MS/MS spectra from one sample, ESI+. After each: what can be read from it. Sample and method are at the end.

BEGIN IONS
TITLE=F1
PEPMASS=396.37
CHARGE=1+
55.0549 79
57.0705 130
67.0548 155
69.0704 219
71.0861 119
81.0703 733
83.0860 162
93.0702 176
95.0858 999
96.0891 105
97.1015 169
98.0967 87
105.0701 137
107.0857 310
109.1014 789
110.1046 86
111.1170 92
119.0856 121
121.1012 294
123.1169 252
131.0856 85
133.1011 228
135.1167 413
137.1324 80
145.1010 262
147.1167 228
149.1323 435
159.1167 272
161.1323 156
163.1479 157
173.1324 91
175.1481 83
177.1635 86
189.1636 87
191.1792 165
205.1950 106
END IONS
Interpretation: Low-mass fragments fit 173.1324 C13H17+, 163.1479 C12H19+, 161.1323 C12H17+, 159.1167 C12H15+, 149.1323 C11H17+, 147.1167 C11H15+, 145.1010 C11H13+, 137.1324 C10H17+, 135.1167 C10H15+, 131.0856 C10H11+, 123.1169 C9H15+, 119.0856 C9H11+, 111.1170 C8H15+, 109.1014 C8H13+, 107.0857 C8H11+, 105.0701 C8H9+, 98.0967 C6H12N+, 97.1015 C7H13+, 95.0858 C7H11+, 93.0702 C7H9+, 83.0860 C6H11+, 81.0703 C6H9+, 71.0861 C5H11+, 69.0704 C5H9+, 67.0548 C5H7+, 55.0549 C4H7+. Retention 7.7 min.

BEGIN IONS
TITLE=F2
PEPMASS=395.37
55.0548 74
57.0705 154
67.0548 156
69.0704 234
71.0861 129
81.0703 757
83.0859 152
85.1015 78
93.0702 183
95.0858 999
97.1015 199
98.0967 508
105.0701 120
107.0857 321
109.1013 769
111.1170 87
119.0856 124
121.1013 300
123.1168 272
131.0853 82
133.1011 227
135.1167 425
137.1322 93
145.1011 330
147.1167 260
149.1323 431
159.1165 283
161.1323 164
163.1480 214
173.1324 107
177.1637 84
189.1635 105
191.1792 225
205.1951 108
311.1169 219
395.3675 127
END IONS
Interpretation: Low-mass fragments fit 173.1324 C13H17+, 163.1480 C12H19+, 161.1323 C12H17+, 149.1323 C11H17+, 147.1167 C11H15+, 145.1011 C11H13+, 137.1322 C10H17+, 135.1167 C10H15+, 131.0853 C10H11+, 123.1168 C9H15+, 119.0856 C9H11+, 111.1170 C8H15+, 109.1013 C8H13+, 107.0857 C8H11+, 105.0701 C8H9+, 98.0967 C6H12N+, 97.1015 C7H13+, 95.0858 C7H11+, 93.0702 C7H9+, 85.1015 C6H13+, 83.0859 C6H11+, 81.0703 C6H9+, 71.0861 C5H11+, 69.0704 C5H9+, 67.0548 C5H7+, 55.0548 C4H7+. Retention 7.7 min.

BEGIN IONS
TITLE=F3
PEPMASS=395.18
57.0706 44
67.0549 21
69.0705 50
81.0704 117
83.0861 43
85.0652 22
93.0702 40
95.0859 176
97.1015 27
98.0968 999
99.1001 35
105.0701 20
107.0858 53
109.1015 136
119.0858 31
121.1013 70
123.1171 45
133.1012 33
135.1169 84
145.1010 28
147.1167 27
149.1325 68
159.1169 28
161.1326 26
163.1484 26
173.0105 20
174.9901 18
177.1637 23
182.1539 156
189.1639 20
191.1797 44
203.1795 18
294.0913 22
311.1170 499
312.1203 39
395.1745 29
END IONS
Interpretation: Low-mass fragments fit 149.1325 C11H17+, 135.1169 C10H15+, 109.1015 C8H13+, 107.0858 C8H11+, 98.0968 C6H12N+, 95.0859 C7H11+, 81.0704 C6H9+, 69.0705 C5H9+. Retention 7.8 min.

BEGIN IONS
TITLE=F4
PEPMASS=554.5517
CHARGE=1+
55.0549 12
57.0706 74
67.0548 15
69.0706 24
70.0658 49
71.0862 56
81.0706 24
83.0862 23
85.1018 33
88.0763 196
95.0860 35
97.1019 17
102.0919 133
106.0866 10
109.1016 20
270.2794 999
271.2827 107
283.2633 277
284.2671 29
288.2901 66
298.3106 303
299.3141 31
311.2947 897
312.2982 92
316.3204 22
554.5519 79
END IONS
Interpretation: Low-mass fragments fit 102.0919 C5H12NO+, 88.0763 C4H10NO+, 71.0862 C5H11+. Retention 7.7 min.

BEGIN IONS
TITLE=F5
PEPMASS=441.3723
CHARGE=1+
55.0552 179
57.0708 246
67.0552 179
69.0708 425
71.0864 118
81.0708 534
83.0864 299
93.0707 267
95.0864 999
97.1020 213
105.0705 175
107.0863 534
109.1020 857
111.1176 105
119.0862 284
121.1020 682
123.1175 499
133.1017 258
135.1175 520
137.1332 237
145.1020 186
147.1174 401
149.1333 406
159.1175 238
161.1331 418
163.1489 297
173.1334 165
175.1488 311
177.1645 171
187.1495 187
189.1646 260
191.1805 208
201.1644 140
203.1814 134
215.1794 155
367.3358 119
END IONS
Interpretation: Low-mass fragments fit 163.1489 C12H19+, 161.1331 C12H17+, 159.1175 C12H15+, 147.1174 C11H15+, 137.1332 C10H17+, 135.1175 C10H15+, 123.1175 C9H15+, 119.0862 C9H11+, 105.0705 C8H9+. Retention 7.8 min.

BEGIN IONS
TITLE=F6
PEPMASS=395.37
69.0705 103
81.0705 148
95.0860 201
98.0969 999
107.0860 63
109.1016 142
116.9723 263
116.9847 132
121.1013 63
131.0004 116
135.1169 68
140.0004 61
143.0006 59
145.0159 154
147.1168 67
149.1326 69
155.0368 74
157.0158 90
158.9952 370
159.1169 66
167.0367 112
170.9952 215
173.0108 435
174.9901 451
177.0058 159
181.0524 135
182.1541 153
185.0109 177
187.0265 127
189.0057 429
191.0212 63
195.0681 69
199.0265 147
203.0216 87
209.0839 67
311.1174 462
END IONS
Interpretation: Low-mass fragments fit 159.1169 C12H15+, 149.1326 C11H17+, 147.1168 C11H15+, 135.1169 C10H15+, 109.1016 C8H13+, 107.0860 C8H11+, 98.0969 C6H12N+, 95.0860 C7H11+, 81.0705 C6H9+, 69.0705 C5H9+. Retention 7.7 min.

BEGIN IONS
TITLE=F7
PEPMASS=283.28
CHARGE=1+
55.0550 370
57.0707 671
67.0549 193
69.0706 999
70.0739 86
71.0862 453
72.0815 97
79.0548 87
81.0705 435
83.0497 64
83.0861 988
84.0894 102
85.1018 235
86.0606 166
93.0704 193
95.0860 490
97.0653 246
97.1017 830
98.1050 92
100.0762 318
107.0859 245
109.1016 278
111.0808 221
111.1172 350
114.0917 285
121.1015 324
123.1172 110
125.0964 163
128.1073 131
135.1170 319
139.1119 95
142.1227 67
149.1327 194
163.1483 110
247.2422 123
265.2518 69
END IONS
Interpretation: Low-mass fragments fit 83.0861 C6H11+, 83.0497 C5H7O+, 81.0705 C6H9+, 79.0548 C6H7+. Retention 7.7 min.

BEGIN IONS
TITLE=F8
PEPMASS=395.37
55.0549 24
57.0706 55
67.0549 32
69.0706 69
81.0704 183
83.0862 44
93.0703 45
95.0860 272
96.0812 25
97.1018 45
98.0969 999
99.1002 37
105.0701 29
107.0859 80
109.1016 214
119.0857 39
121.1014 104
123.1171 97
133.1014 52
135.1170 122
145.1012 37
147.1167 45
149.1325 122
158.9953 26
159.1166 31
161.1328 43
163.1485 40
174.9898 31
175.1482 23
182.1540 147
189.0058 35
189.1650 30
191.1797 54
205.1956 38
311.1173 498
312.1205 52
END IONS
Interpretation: Low-mass fragments fit 149.1325 C11H17+, 135.1170 C10H15+, 123.1171 C9H15+, 109.1016 C8H13+, 107.0859 C8H11+, 98.0969 C6H12N+, 95.0860 C7H11+, 81.0704 C6H9+. Retention 7.8 min.

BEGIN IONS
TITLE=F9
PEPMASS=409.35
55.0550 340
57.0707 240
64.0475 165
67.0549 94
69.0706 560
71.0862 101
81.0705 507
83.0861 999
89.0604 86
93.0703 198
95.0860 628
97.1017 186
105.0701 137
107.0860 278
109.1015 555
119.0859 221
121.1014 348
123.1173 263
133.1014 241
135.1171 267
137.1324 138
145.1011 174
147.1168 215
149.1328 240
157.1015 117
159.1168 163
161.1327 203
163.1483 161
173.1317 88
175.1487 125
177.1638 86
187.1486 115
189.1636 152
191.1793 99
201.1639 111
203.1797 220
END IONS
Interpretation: Low-mass fragments fit 163.1483 C12H19+, 161.1327 C12H17+, 159.1168 C12H15+, 157.1015 C12H13+, 149.1328 C11H17+, 147.1168 C11H15+, 145.1011 C11H13+, 137.1324 C10H17+, 135.1171 C10H15+, 123.1173 C9H15+, 119.0859 C9H11+, 109.1015 C8H13+, 107.0860 C8H11+, 105.0701 C8H9+, 97.1017 C7H13+, 95.0860 C7H11+, 93.0703 C7H9+, 83.0861 C6H11+, 81.0705 C6H9+. Retention 7.8 min.

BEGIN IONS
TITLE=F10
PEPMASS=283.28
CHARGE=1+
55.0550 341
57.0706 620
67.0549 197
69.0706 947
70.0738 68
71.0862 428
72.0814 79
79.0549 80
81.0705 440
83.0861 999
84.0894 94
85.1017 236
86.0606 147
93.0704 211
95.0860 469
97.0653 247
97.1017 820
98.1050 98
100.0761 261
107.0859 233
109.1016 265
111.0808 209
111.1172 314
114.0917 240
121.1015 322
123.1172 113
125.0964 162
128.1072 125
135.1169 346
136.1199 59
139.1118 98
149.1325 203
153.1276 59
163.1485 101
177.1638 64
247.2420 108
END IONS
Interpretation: Low-mass fragments fit 83.0861 C6H11+, 81.0705 C6H9+, 79.0549 C6H7+, 72.0814 C4H10N+, 71.0862 C5H11+. Retention 7.8 min.

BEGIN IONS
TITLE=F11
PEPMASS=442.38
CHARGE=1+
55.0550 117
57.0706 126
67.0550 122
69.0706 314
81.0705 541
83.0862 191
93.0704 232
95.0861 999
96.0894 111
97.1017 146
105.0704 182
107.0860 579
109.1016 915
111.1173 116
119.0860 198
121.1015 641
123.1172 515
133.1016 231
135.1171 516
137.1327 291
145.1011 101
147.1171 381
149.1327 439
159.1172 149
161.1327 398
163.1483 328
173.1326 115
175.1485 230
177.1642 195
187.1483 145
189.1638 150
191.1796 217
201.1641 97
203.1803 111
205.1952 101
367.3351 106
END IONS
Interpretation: Low-mass fragments fit 173.1326 C13H17+, 163.1483 C12H19+, 161.1327 C12H17+, 159.1172 C12H15+, 149.1327 C11H17+, 147.1171 C11H15+, 145.1011 C11H13+, 137.1327 C10H17+, 135.1171 C10H15+, 123.1172 C9H15+, 119.0860 C9H11+, 111.1173 C8H15+, 109.1016 C8H13+, 107.0860 C8H11+, 105.0704 C8H9+, 97.1017 C7H13+, 95.0861 C7H11+, 93.0704 C7H9+, 83.0862 C6H11+, 81.0705 C6H9+. Retention 7.7 min.

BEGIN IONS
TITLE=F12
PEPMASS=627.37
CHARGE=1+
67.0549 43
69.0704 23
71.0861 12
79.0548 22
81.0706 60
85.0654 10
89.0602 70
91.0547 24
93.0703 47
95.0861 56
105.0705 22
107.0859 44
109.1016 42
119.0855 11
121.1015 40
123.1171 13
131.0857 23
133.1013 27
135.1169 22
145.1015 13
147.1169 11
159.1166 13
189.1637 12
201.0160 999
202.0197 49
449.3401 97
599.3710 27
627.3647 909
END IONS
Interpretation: Low-mass fragments fit 95.0861 C7H11+, 89.0602 C4H9O2+. Retention 7.7 min.

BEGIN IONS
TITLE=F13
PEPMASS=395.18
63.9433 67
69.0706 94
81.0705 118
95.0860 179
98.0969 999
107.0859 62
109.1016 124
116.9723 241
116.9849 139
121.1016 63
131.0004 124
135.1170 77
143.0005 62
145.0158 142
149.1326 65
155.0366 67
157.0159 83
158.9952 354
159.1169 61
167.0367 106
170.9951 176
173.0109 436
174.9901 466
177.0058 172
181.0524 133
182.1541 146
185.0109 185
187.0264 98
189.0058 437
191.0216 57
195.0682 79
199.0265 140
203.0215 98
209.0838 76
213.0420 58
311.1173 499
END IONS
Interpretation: Low-mass fragments fit 159.1169 C12H15+, 149.1326 C11H17+, 135.1170 C10H15+, 109.1016 C8H13+, 107.0859 C8H11+, 98.0969 C6H12N+, 95.0860 C7H11+, 81.0705 C6H9+. Retention 7.7 min.

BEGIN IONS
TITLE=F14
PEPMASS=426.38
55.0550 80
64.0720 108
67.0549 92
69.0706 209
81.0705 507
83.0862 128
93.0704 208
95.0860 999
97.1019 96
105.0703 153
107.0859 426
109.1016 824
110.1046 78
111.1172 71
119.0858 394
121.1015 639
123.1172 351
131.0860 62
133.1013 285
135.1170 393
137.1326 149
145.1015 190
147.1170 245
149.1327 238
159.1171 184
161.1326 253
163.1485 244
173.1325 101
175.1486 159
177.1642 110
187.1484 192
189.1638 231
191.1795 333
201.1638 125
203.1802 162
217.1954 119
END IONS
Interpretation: Tentative composition C30H49O+. The selected precursor is its M+1 isotope peak. Estimated probability 0.52. Retention 7.7 min.

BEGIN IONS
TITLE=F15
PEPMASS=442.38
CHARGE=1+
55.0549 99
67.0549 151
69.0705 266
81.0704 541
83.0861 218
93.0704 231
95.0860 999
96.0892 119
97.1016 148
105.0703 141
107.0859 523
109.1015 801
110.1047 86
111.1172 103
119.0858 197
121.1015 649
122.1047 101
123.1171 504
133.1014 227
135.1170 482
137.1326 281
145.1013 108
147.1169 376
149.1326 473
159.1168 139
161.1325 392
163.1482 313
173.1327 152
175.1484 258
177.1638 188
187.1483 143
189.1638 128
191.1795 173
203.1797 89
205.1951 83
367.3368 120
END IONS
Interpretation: Low-mass fragments fit 173.1327 C13H17+, 163.1482 C12H19+, 161.1325 C12H17+, 159.1168 C12H15+, 149.1326 C11H17+, 147.1169 C11H15+, 145.1013 C11H13+, 137.1326 C10H17+, 135.1170 C10H15+, 123.1171 C9H15+, 119.0858 C9H11+, 111.1172 C8H15+, 109.1015 C8H13+, 107.0859 C8H11+, 105.0703 C8H9+, 97.1016 C7H13+, 95.0860 C7H11+, 93.0704 C7H9+, 83.0861 C6H11+, 81.0704 C6H9+, 69.0705 C5H9+. Retention 7.8 min.

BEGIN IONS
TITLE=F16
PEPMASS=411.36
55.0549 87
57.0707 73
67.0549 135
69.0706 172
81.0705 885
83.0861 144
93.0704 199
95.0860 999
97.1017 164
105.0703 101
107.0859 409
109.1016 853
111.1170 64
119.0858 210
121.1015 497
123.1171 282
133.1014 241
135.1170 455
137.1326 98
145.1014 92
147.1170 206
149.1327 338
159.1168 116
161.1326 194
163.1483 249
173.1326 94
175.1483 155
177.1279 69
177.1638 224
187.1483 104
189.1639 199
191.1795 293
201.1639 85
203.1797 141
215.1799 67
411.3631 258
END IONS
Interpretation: Low-mass fragments fit 173.1326 C13H17+, 163.1483 C12H19+, 161.1326 C12H17+, 159.1168 C12H15+, 149.1327 C11H17+, 147.1170 C11H15+, 145.1014 C11H13+, 137.1326 C10H17+, 135.1170 C10H15+, 123.1171 C9H15+, 119.0858 C9H11+, 111.1170 C8H15+, 109.1016 C8H13+, 107.0859 C8H11+, 105.0703 C8H9+, 97.1017 C7H13+, 95.0860 C7H11+, 93.0704 C7H9+, 83.0861 C6H11+, 81.0705 C6H9+. Retention 7.7 min.

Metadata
Source: Euphorbiaceae
MS platform: Q-Exactive Plus
Preparation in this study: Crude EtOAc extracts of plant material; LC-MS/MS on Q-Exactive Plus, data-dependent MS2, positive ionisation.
Method: Q-Exactive Plus, ddMS2, positive mode
Extract: ethyl acetate
Material: plant crude extract
Setting: New Caledonia
Study: New Caledonian Euphorbiaceae part2
